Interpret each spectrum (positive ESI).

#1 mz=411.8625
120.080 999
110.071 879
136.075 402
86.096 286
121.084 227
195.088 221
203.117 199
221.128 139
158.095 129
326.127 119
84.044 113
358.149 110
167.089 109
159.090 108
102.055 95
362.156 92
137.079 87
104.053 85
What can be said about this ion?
By mass alone: 159.090 C10H11N2+, 158.095 C11H12N+, 102.055 C4H8NO2+, 86.096 C5H12N+, 84.044 C4H6NO+. No confident formula. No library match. It comes off at 3.4 min.

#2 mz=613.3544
270.107 999 C11H16N3O5+
613.349 899 C28H49N6O9+ (precursor)
500.271 533
369.177 453 C18H27NO7+•
341.181 410 C15H25N4O5+
383.193 369 C19H29NO7+•
482.262 223 C27H36N3O5+
454.267 174 C26H36N3O4+
183.149 170 C10H19N2O+
136.074 160 C8H10NO+
211.142 134 C11H19N2O2+
271.112 131
501.271 123
155.081 117 C7H11N2O2+
120.079 97
370.180 97
173.090 96 C7H13N2O3+
272.123 84 C11H18N3O5+
Identity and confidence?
Tentative composition C28H49N6O9+. It comes off at 3.4 min.

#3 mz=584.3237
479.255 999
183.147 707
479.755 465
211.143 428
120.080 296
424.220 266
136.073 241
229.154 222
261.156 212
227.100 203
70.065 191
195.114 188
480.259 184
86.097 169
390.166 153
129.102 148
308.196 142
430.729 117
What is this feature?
By mass alone: 129.102 C6H13N2O+, 70.065 C4H8N+. No confident formula. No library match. It comes off at 3.4 min.

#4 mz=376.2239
120.080 999
217.135 290 C10H21N2OS+
172.115 239 C9H18NS+
86.096 193 C5H12N+
263.138 192
229.154 149 C11H21N2O3+
233.162 138 C14H21N2O+
104.052 94 C4H10NS+
169.133 79 C9H17N2O+
70.066 72
121.084 69
110.070 53 C5H8N3+
183.149 35
245.183 33
265.155 31
Which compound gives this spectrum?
Tentative composition C17H34N3O4S+. This scan alone may not settle the call. It comes off at 3.4 min.

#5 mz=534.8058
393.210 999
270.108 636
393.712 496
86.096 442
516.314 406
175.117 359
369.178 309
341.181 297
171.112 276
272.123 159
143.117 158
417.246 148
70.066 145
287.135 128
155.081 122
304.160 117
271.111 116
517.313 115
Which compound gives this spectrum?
By mass alone: 86.096 C5H12N+. No confident formula. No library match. It comes off at 3.4 min.

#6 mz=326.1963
120.080 999
217.131 147
86.096 124 C5H12N+
70.067 93
147.110 92
130.084 87
121.082 68
129.099 68
136.076 67
294.176 50
103.051 44
84.082 44
93.070 42
What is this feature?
Tentative composition C17H28NO5+. This ion alone may not settle the call. It comes off at 3.4 min.

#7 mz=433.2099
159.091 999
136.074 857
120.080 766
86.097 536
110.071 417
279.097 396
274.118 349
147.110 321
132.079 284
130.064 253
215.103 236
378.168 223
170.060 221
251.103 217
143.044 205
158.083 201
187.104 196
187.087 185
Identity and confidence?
By mass alone: 159.091 C10H11N2+, 143.044 C5H7N2O3+, 132.079 C9H10N+, 130.064 C9H8N+, 86.097 C5H12N+. No confident formula. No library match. It comes off at 3.5 min.

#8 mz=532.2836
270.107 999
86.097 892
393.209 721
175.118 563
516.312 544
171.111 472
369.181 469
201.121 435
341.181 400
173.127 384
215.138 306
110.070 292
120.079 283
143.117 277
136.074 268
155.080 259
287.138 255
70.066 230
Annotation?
By mass alone: 173.127 C8H17N2O2+, 110.070 C5H8N3+. No confident formula. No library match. It comes off at 3.5 min.

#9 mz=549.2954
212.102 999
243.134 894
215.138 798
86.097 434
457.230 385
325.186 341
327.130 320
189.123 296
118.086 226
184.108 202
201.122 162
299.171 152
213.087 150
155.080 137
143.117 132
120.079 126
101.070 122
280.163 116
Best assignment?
By mass alone: 118.086 C5H12NO2+, 101.070 C4H9N2O+, 86.097 C5H12N+. No confident formula. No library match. It comes off at 3.5 min.

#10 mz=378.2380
120.080 999
86.097 211 C5H12N+
233.164 146 C14H21N2O+
121.083 76
229.155 67
129.102 41 C6H13N2O+
201.122 36
349.119 31
Best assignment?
[M+H]+ of C20H31N3O4; a weak lead is Phe-Leu-Val, CC(C)CC(NC(=O)C(N)Cc1ccccc1)C(=O)NC(C(=O)O)C(C)C or something close to it. It comes off at 3.5 min.

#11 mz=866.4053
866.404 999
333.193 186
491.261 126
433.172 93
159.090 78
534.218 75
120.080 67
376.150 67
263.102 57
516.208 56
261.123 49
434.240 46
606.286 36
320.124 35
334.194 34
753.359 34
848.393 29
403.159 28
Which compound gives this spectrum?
Precursor loses H2O to 848.393. By mass alone: 159.090 C10H11N2+. No confident formula. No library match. It comes off at 3.5 min.

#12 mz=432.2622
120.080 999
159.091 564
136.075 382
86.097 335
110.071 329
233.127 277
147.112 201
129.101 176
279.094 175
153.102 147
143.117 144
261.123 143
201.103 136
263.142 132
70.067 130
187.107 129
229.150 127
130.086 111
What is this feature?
By mass alone: 159.091 C10H11N2+, 153.102 C8H13N2O+, 143.117 C7H15N2O+, 130.086 C6H12NO2+, 86.097 C5H12N+. No confident formula. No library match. It comes off at 3.5 min.

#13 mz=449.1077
273.075 999 C15H13O5+
153.017 324 C7H5O4+
147.043 189 C9H7O2+
274.079 133
159.090 77
120.080 61
170.058 38
229.154 31
What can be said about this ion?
Composition C21H21O11+; not identified further. This scan alone may not settle the call. It comes off at 3.5 min.

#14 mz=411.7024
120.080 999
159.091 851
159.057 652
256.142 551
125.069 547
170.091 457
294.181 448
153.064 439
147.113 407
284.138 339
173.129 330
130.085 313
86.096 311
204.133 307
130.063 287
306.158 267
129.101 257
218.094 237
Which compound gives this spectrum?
By mass alone: 170.091 C7H12N3O2+, 86.096 C5H12N+. No confident formula. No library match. It comes off at 3.6 min.

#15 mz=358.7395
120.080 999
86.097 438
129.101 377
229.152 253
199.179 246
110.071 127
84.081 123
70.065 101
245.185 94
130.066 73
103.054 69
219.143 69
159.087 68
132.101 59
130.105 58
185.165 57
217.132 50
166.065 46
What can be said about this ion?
By mass alone: 103.054 C8H7+, 84.081 C5H10N+, 70.065 C4H8N+. No confident formula. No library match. It comes off at 3.6 min.

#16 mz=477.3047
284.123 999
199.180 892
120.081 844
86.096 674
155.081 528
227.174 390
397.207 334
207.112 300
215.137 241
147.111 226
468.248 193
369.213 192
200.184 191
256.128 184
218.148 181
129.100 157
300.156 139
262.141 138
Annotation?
By mass alone: 147.111 C6H15N2O2+, 86.096 C5H12N+. No confident formula. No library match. It comes off at 3.6 min.

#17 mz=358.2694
86.097 999 C5H12N+
199.180 640 C11H23N2O+
245.184 211 C12H25N2O3+
120.080 122
227.174 98 C12H23N2O2+
132.101 85 C6H14NO2+
87.101 70
200.182 65
136.075 62 C8H10NO+
110.073 61
159.092 44
130.066 35
130.087 31
What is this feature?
Ion C18H36N3O4+, likely [M+H]+ of C18H35N3O4; structure open. It comes off at 3.6 min.
Candidates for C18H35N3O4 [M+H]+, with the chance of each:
- Leu-leu-leu, CC(C)CC(N)C(=O)NC(CC(C)C)C(=O)NC(CC(C)C)C(=O)O, p=15%
- Ile-Ile-Ile, CCC(C)C(N)C(=O)NC(C(=O)NC(C(=O)O)C(C)CC)C(C)CC, p=4%
- something else, p=81%

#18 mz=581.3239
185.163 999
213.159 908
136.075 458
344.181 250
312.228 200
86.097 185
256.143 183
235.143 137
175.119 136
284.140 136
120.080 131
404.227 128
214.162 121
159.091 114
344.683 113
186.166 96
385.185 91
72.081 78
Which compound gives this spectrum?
By mass alone: 159.091 C10H11N2+, 136.075 C8H10NO+, 86.097 C5H12N+. No confident formula. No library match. It comes off at 3.6 min.

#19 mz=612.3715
212.103 999
325.187 469
185.164 433 C10H21N2O+
425.275 412
506.296 372 C25H40N5O6+
229.154 362 C11H21N2O3+
120.080 349
442.265 327
285.154 254
86.097 253 C5H12N+
136.074 228 C8H10NO+
213.101 217 C13H13N2O+
172.070 216 C6H10N3O3+
183.148 210 C10H19N2O+
311.165 207 C9H23N6O6+
328.219 203 C14H28N6O3+•
612.376 196
365.182 190 C19H27NO6+•
Best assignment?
Ion C28H50N7O8+, likely [M+H]+ of C28H49N7O8; structure open. This scan alone may not settle the call. It comes off at 3.6 min.

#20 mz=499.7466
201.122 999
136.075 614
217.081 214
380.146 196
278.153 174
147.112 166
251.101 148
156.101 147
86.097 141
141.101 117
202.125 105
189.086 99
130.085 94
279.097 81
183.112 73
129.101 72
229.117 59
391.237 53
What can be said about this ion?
By mass alone: 147.112 C6H15N2O2+, 86.097 C5H12N+. No confident formula. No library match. It comes off at 3.6 min.

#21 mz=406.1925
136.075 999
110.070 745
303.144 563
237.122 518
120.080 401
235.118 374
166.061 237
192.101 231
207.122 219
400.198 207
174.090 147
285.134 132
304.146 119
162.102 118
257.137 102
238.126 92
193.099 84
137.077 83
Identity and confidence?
By mass alone: 136.075 C8H10NO+, 110.070 C5H8N3+. No confident formula. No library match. It comes off at 3.6 min.

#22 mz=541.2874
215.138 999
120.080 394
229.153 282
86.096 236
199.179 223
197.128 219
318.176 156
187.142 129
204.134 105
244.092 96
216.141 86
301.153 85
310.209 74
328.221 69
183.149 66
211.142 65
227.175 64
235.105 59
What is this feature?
By mass alone: 86.096 C5H12N+. No confident formula. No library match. It comes off at 3.7 min.

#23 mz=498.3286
229.153 999 C11H21N2O3+
120.080 439
136.074 389 C8H10NO+
230.157 309
143.118 290 C7H15N2O+
201.121 288 C9H17N2O3+
187.142 258
215.138 225 C10H19N2O3+
86.097 222 C5H12N+
171.113 203
70.066 151
141.100 136
110.069 134
270.176 107 C8H24N5O5+
211.147 103 C16H19+
183.148 97 C10H19N2O+
147.113 85 C6H15N2O2+
129.102 82 C6H13N2O+
Best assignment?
Tentative composition C24H44N5O6+. It comes off at 3.7 min.

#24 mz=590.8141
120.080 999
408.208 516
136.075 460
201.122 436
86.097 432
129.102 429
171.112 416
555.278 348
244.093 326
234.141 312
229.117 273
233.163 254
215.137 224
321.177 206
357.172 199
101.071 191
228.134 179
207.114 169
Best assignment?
By mass alone: 136.075 C8H10NO+, 129.102 C6H13N2O+, 101.071 C4H9N2O+. No confident formula. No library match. It comes off at 3.7 min.

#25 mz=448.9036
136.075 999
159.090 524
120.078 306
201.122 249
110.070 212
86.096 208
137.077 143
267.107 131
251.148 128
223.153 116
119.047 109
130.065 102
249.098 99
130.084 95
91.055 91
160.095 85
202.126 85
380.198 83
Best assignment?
By mass alone: 159.090 C10H11N2+, 130.065 C9H8N+, 110.070 C5H8N3+, 86.096 C5H12N+. No confident formula. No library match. It comes off at 3.7 min.

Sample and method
Organism: Mus musculus
Mass spectrometer: impact
Study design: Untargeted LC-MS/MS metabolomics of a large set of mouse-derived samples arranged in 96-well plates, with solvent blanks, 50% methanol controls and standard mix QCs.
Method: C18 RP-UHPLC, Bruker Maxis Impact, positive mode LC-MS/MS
Keywords: GNPS, Metabolomics, mus musculus
